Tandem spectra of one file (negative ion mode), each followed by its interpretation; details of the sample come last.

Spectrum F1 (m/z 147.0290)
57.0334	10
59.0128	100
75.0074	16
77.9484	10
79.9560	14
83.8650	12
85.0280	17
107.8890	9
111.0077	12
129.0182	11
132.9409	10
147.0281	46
Mass differences fit H2O to 129.0182, 2 H2O to 111.0077. No confident formula. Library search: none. RT 441 s.

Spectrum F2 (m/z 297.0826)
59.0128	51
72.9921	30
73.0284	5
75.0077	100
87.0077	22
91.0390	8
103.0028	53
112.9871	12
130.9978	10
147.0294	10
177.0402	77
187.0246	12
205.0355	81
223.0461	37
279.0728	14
Ion formula probably C10H17O10-. RT 474 s.

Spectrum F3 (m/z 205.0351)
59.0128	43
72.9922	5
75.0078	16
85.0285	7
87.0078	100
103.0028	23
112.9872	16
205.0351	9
Likely formula C7H10O7 ([M-H]-, ion C7H9O7-). RT 481 s.

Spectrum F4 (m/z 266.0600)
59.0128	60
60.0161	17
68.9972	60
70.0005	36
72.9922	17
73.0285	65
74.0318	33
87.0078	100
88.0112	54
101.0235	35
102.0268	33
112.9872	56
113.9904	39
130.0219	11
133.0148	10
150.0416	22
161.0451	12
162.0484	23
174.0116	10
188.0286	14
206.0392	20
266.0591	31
Ion formula probably C9H13O9-. What was isolated is the M+1 isotope of that ion. RT 481 s.

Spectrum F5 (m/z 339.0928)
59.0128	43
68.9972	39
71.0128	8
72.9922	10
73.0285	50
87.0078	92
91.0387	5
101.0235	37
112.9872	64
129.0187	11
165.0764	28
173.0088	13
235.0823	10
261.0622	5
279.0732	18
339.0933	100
Ion formula C12H19O11-; adduct and structure open. RT 483 s.

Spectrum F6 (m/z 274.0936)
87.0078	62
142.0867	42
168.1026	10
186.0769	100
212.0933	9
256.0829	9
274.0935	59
Ion formula probably C11H16NO7-. RT 529 s.

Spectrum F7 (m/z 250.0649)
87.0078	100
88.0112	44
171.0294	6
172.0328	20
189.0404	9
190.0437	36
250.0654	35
Ion formula probably C9H13O8-. What was isolated is the M+1 isotope of that ion. RT 529 s.

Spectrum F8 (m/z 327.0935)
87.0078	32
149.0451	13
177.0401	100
Ion formula probably C11H19O11-. Estimated probability 0.71. RT 553 s.
Peak assignments: m/z 149.0451 C5H9O5-; m/z 177.0401 C6H9O6-

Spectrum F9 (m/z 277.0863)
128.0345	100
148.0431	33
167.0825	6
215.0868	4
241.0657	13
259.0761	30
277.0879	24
Ion formula C10H17N2O5S-; adduct and structure open. This scan alone may not settle the call. RT 558 s.

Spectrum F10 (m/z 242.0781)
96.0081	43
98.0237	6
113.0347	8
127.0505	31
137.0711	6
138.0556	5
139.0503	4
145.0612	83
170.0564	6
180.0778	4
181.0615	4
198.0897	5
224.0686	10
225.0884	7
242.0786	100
Ion formula probably C9H12N3O5-. RT 581 s.

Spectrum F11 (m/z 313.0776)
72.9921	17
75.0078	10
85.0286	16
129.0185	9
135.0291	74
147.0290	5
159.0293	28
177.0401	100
Ion formula probably C10H17O11-. RT 581 s.

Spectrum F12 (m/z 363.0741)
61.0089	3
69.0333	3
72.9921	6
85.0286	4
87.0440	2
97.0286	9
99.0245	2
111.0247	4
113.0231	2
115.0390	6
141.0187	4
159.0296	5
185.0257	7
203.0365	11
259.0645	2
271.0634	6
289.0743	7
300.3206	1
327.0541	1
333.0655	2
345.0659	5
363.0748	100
Mass differences fit CH2O to 333.0655, C2H2O3 to 289.0743. Ranked ion formulas (unconfirmed): C18H11N4O5- 0.53. The first would be C18H12N4O5 as [M-H]-. Assuming C18H11N4O5-: main product ions: 333.0655 C17H9N4O4-, 289.0743 C16H9N4O2-. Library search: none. RT 582 s.

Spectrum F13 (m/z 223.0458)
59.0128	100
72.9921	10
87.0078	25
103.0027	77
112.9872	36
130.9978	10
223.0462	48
Ion formula C7H11O8-; adduct and structure open. RT 587 s.

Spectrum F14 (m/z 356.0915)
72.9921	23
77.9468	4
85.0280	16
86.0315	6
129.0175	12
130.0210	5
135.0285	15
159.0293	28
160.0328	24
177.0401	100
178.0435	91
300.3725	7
Ion formula probably C12H19O12-. What was isolated is the M+1 isotope of that ion. RT 587 s.

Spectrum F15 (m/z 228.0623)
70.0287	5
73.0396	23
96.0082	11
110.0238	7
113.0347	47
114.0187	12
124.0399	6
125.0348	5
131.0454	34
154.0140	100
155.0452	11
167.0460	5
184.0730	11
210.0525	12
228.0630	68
Mass differences fit H2O to 210.0525, CO2 to 184.0730. No confident formula. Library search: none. RT 592 s.

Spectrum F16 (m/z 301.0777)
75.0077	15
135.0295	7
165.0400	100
Ion formula probably C9H17O11-. Estimated probability 0.61. RT 599 s.
Peak assignments: m/z 135.0295 C4H7O5-; m/z 165.0400 C5H9O6-
Ranked candidates for C8H16O9 [M+HCOO]-: 2,3,4,5,6,7,8-heptahydroxyoctanoic acid, O=C(O)C(O)C(O)C(O)C(O)C(O)C(O)CO, p=42%; none of these, p=58%

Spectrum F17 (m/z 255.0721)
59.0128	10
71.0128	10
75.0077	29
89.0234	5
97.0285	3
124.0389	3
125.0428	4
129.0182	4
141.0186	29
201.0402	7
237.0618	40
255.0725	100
Ion formula C8H15O9-; adduct and structure open. RT 649 s.

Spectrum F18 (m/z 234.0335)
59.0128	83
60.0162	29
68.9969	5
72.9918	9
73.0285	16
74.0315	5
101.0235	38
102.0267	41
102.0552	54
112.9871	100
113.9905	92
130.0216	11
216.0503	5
Ion formula probably C8H9O8-. What was isolated is the M+1 isotope of that ion. RT 652 s.

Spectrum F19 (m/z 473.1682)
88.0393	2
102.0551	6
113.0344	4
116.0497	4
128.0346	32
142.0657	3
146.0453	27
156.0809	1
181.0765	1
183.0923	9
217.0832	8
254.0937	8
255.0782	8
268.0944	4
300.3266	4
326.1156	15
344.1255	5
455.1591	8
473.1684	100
Ion formula probably C22H25N4O8-. Estimated probability 0.56. RT 678 s.
Peak assignments: m/z 142.0657 C10H8N-; m/z 183.0923 C12H11N2-; m/z 217.0832 C8H13N2O5-; m/z 254.0937 C14H12N3O2-; m/z 255.0782 C14H11N2O3-; m/z 268.0944 C11H14N3O5-; m/z 326.1156 C17H16N3O4-; m/z 344.1255 C17H18N3O5-; m/z 455.1591 C22H23N4O7-; m/z 473.1684 C22H25N4O8- (precursor)

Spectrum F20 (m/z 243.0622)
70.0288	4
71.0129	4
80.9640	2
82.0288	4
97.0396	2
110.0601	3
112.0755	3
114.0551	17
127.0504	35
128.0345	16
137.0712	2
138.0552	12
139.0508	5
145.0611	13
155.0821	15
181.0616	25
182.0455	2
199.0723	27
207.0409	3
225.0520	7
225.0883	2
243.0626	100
Likely formula C9H12N2O6 ([M-H]-, ion C9H11N2O6-). RT 711 s.

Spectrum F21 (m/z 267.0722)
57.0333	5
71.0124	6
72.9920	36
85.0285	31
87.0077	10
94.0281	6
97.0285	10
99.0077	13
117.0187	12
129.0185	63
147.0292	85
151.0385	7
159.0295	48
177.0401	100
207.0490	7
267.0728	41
Likely formula C9H16O9 ([M-H]-, ion C9H15O9-). RT 711 s.

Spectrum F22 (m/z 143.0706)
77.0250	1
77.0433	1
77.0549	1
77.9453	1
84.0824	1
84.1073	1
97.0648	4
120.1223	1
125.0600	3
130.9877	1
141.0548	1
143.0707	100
Mass differences fit H2O to 125.0600, CH2O2 to 97.0648. Fragments with one fitting formula: 77.0250 C2H5O3-. No confident formula. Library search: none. RT 730 s.

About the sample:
Source: Homo sapiens
Mass spectrometer: Thermo Q Exactive HF hybrid Orbitrap
This injection: clinical group: peanut allergic; material: feces; time: infancy; chromatography: HILIC; SeQuant ZIC-pHILIC (150 x 2.1 mm,5um); allergic infant: Allergic infant
Data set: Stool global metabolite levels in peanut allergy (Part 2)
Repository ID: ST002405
